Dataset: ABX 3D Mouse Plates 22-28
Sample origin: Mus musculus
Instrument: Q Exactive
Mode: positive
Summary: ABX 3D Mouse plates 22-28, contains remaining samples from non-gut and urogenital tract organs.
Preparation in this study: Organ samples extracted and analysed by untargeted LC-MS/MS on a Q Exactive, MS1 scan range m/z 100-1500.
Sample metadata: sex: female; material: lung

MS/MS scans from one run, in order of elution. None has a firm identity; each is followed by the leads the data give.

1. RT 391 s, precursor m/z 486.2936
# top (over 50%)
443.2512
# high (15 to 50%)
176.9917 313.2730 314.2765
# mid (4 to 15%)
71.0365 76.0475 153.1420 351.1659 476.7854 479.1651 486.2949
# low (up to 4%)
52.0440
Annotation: Composition C23H46NNaO6P+; not identified further.

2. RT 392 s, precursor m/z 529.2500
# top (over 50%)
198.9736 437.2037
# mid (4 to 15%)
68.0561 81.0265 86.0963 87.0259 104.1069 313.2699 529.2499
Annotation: Fragments with one fitting formula: 104.1069 C5H14NO+, 86.0963 C5H12N+. No formula scored well. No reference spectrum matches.

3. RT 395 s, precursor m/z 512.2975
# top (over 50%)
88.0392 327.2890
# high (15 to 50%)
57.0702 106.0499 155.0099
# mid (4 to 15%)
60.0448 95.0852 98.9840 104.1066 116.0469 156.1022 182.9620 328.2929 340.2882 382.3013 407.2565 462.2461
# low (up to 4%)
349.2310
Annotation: Tentatively the lipid LPS 17:0 (C23H46NO9P, [M+H]+).
Assigned peaks: 57.0702 = C4H9+; 60.0448 = C2H6NO+; 88.0392 = C3H6NO2+; 95.0852 = C7H11+; 98.9840 = H4O4P+; 104.1066 = C5H14NO+; 106.0499 = C3H8NO3+; 155.0099 = C3H8O5P+; 156.1022 = C8H14NO2+; 327.2890 = C20H39O3+; 407.2565 = C20H40O6P+

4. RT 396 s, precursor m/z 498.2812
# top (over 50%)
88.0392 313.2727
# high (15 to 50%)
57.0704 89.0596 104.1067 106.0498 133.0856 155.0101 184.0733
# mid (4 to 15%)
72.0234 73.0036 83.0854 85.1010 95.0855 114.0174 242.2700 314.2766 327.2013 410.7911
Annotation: Tentatively the lipid LPS 16:0 (C22H44NO9P, [M+H]+).
Assigned peaks: 57.0704 = C4H9+; 83.0854 = C6H11+; 85.1010 = C6H13+; 88.0392 = C3H6NO2+; 89.0596 = C4H9O2+; 95.0855 = C7H11+; 104.1067 = C5H14NO+; 106.0498 = C3H8NO3+; 133.0856 = C6H13O3+; 155.0101 = C3H8O5P+; 184.0733 = C5H15NO4P+; 313.2727 = C19H37O3+

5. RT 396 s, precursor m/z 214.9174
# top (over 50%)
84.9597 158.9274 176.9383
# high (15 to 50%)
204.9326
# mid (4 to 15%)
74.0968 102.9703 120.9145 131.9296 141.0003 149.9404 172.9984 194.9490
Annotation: Likely inorganic or metal-containing ion.

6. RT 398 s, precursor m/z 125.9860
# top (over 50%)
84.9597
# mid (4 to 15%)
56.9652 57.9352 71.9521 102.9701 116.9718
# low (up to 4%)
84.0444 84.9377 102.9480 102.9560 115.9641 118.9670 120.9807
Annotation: Likely inorganic or metal-containing ion.

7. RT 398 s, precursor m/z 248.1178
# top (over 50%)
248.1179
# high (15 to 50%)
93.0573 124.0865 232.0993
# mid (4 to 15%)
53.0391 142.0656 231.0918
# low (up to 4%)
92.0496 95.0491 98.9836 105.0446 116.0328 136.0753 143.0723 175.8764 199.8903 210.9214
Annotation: Tentatively Yellow AB, Nc1ccc2ccccc2c1N=Nc1ccccc1 (C16H13N3, [M+H]+). Class: Naphthalenes.
Assigned peaks: 53.0391 = C4H5+; 92.0496 = C6H6N+; 93.0573 = C6H7N+•; 105.0446 = C6H5N2+; 142.0656 = C10H8N+; 143.0723 = C10H9N+•; 231.0918 = C16H11N2+; 232.0993 = C16H12N2+•; 248.1179 = C16H14N3+ (precursor)
Chance of each structure for C16H13N3 [M+H]+: Yellow AB, Nc1ccc2ccccc2c1N=Nc1ccccc1: 51%; 4-phenyldiazenylnaphthalen-1-amine, Nc1ccc(N=Nc2ccccc2)c2ccccc12: 23%; 2-phenyldiazenylnaphthalen-1-amine, Nc1c(N=Nc2ccccc2)ccc2ccccc12: 4%; other: 22%

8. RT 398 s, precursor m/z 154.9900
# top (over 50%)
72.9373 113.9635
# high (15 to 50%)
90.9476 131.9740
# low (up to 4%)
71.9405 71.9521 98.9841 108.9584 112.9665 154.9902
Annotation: Likely inorganic or metal-containing ion.
